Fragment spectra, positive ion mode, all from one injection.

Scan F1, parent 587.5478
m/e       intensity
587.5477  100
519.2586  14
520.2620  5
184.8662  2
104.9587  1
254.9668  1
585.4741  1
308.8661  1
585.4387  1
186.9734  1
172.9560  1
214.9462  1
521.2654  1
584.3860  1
Likely inorganic or metal-containing ion. A better scan would help confirm this. Confidence 0.78. Elutes at 7.0 min.

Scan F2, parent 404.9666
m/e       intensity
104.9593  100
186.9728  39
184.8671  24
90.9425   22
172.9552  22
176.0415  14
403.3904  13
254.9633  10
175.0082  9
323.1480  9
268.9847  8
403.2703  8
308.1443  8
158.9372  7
Likely inorganic or metal-containing ion. Confidence 0.80. Elutes at 7.7 min.

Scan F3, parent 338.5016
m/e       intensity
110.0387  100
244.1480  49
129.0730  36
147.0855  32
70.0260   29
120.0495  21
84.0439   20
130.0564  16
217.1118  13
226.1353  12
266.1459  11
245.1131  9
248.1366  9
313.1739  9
By mass alone: 84.0439 C4H6NO+. Elutes at 4.5 min.

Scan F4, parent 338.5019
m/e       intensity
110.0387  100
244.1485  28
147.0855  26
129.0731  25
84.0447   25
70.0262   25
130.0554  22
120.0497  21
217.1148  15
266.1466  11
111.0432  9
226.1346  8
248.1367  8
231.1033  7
By mass alone: 84.0447 C4H6NO+. Elutes at 5.0 min.

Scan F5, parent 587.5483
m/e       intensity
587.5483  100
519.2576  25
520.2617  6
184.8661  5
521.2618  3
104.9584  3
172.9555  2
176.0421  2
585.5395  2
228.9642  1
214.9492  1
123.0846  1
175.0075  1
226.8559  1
Likely inorganic or metal-containing ion. A better scan would help confirm this. Confidence 0.78. Elutes at 7.0 min.

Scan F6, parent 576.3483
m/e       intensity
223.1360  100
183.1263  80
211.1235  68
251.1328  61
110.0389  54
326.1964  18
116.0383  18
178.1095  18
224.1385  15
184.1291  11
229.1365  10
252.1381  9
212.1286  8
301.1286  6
Candidate ion formulas, none certain: C31H50N3O5S+ (86% of fragment height). Elutes at 5.3 min.

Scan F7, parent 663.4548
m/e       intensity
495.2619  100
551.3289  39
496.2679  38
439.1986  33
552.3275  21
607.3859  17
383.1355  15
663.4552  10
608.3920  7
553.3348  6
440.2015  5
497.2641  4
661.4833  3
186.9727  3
Tentative composition C42H64O4P+. This spectrum alone may not be enough to confirm it. Elutes at 8.5 min.

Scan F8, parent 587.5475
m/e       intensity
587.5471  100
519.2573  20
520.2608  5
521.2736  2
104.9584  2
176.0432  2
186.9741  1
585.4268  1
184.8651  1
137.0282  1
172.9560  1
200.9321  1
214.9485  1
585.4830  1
Likely inorganic or metal-containing ion. A better scan would help confirm this. Confidence 0.78. Elutes at 7.1 min.

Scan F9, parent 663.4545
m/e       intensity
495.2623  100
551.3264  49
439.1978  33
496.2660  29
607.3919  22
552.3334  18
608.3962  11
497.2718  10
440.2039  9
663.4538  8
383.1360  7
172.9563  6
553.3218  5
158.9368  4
Losses from the precursor: C4H8 to 607.3919. Tentative composition C42H64O4P+. This spectrum alone may not be enough to confirm it. Elutes at 8.4 min.

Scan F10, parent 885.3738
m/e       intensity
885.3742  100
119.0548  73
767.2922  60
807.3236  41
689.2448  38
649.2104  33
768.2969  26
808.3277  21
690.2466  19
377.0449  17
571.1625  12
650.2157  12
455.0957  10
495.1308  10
Losses from the precursor: C6H6 to 807.3236. Tentative composition C42H61O20+. Another ion of the same compound would help confirm this. Elutes at 6.6 min.

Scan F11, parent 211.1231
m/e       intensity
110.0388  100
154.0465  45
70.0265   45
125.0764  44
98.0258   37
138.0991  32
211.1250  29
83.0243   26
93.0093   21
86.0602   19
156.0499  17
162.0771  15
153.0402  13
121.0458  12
No annotation. Elutes at 4.3 min.

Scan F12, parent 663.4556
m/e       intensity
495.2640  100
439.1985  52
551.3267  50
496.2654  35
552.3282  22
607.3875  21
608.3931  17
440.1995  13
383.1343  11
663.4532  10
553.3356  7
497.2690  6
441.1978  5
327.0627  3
Tentative composition C42H64O4P+. This spectrum alone may not be enough to confirm it. Elutes at 8.4 min.

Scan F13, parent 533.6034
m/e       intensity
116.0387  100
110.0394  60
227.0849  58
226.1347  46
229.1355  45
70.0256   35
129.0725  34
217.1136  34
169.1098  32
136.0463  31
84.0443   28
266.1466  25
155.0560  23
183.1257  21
By mass alone: 84.0443 C4H6NO+. Elutes at 4.4 min.

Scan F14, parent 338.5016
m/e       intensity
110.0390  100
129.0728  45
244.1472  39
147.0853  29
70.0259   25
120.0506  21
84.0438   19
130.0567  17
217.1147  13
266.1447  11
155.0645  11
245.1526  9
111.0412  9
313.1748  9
By mass alone: 84.0438 C4H6NO+. Elutes at 4.5 min.

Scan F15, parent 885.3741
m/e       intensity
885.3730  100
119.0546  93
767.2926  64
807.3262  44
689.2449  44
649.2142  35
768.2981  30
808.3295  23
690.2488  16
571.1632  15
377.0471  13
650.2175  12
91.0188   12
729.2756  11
Losses from the precursor: C6H6 to 807.3262. Tentative composition C42H61O20+. Another ion of the same compound would help confirm this. Confidence 0.67. Elutes at 6.6 min.

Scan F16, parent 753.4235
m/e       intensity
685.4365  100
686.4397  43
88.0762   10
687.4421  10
By mass alone: 88.0762 C4H10NO+. Candidate ion formulas, none certain: C45H61N4O2S2+ (88% of fragment height). Elutes at 8.3 min.

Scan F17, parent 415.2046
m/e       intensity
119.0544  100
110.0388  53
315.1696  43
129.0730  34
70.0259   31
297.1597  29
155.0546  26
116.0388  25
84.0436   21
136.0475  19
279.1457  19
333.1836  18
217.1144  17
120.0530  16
By mass alone: 84.0436 C4H6NO+. Elutes at 4.6 min.

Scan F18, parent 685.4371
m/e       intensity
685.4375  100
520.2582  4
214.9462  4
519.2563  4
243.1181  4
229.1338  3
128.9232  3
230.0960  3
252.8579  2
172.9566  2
Composition C42H63NaO4P+; not identified further. Another ion of the same compound would help confirm this. Elutes at 6.5 min.

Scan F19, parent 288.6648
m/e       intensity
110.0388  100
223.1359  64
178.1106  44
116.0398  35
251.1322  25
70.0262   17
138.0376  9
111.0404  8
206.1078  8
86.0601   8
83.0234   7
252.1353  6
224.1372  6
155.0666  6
By mass alone: 86.0601 C4H8NO+, 83.0234 C3H3N2O+. Elutes at 5.3 min.

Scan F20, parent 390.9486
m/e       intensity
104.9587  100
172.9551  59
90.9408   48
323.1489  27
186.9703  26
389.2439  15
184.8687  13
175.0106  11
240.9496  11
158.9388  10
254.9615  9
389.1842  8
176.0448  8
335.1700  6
Likely inorganic or metal-containing ion. Confidence 0.80. Elutes at 7.7 min.

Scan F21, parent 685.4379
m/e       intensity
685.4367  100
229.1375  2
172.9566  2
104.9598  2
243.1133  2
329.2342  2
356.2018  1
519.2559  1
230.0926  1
Tentative composition C42H63NaO4P+. Another ion of the same compound would help confirm this. Elutes at 6.6 min.

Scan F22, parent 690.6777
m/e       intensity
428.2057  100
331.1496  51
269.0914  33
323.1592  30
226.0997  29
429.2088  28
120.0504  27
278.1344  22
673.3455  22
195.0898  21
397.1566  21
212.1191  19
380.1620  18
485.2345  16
No annotation. Elutes at 4.6 min.

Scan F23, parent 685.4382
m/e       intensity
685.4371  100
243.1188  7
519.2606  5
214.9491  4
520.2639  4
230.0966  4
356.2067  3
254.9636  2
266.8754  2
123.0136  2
Tentative composition C42H63NaO4P+. Another ion of the same compound would help confirm this. Elutes at 6.5 min.

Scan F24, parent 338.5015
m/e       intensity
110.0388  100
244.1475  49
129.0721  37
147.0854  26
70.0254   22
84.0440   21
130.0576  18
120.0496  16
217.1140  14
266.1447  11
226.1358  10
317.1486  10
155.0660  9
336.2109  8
By mass alone: 84.0440 C4H6NO+. Elutes at 4.5 min.

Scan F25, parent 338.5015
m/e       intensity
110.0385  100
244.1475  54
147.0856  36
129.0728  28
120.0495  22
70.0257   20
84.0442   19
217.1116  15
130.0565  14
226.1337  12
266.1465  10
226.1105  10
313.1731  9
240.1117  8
By mass alone: 84.0442 C4H6NO+. Elutes at 4.4 min.

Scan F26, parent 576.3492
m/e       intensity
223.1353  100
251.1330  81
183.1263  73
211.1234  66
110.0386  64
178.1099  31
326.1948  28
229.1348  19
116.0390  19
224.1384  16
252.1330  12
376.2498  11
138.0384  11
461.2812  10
Unassigned. Elutes at 4.4 min.

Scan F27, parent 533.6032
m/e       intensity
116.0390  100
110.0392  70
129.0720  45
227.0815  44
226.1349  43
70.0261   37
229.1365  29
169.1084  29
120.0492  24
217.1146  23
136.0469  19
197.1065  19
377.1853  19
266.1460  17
By mass alone: 169.1084 C7H13N4O+. Elutes at 4.4 min.

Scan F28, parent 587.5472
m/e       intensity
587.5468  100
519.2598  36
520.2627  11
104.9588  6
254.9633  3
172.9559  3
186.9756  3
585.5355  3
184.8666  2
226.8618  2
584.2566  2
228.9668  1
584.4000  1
Likely inorganic or metal-containing ion. A better scan would help confirm this. Confidence 0.78. Elutes at 7.0 min.

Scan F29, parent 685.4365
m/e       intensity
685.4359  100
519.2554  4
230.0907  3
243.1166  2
Tentative composition C42H63NaO4P+. Another ion of the same compound would help confirm this. Elutes at 6.5 min.

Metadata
Source: Paenibacillus
Acquired on: impact HD
Time: 48 h
Material: bacterial culture extract
Medium: BHI
Project: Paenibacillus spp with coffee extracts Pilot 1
